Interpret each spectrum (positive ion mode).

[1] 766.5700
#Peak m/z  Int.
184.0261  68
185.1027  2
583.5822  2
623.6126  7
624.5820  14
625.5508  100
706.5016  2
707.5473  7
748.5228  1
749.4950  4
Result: Ion formula probably C44H81NO7P+. This scan alone may not settle the call. RT 37.0 min.
Fragment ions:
625.5508 C42H73O3+
184.0261 C8H9O3P+•

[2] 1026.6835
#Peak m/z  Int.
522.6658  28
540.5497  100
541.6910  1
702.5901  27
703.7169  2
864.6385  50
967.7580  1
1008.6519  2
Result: Ion formula probably C52H100NO18+. This scan alone may not settle the call. Some main peaks are unassigned, so the spectrum may be mixed. RT 37.4 min.

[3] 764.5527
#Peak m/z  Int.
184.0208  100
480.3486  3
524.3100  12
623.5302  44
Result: Ion formula probably C44H79NO7P+. This scan alone may not settle the call. Some main peaks are unassigned, so the spectrum may be mixed. RT 37.7 min.

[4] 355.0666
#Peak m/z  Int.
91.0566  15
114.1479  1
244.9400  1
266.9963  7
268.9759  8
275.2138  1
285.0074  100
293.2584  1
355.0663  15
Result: Reads as siloxane background ion. RT 37.9 min.

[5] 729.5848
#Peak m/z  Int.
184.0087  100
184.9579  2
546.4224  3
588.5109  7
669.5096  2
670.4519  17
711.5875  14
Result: Ion formula probably C41H82N2O6P+. This scan alone may not settle the call. RT 38.0 min.

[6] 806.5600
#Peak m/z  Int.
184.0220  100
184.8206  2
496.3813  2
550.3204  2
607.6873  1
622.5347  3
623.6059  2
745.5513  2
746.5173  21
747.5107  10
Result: Likely formula C46H80NO8P ([M+H]+, ion C46H81NO8P+). RT 38.3 min.
Fragment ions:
747.5107 C43H74NO7P+•
746.5173 C44H75O7P+•
184.0220 C7H6NO5+

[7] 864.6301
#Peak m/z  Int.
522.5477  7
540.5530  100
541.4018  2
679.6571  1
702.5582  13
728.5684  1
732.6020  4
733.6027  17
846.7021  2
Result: Composition C46H90NO13+; not identified further. This scan alone may not settle the call. RT 38.6 min.

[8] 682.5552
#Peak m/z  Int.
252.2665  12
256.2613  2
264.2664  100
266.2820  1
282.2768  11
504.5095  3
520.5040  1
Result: Probably HexCer 34:1;O2, C40H77NO8, as [M+H-H2O]+. RT 38.7 min.
Fragment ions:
282.2768 C18H36NO+
264.2664 C18H34N+
252.2665 C17H34N+

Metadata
Organism: Homo sapiens
Instrument: LTQ Orbitrap Velos
Preparation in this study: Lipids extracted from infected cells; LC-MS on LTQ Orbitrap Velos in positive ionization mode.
Strain: 2B4
Time: 24 h post-infection
Method: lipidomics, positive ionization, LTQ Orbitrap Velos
Treatment: mock infection
Material: cells
Dose: MOI 5
Dataset: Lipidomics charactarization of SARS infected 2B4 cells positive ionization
Tags: proteomics
MassIVE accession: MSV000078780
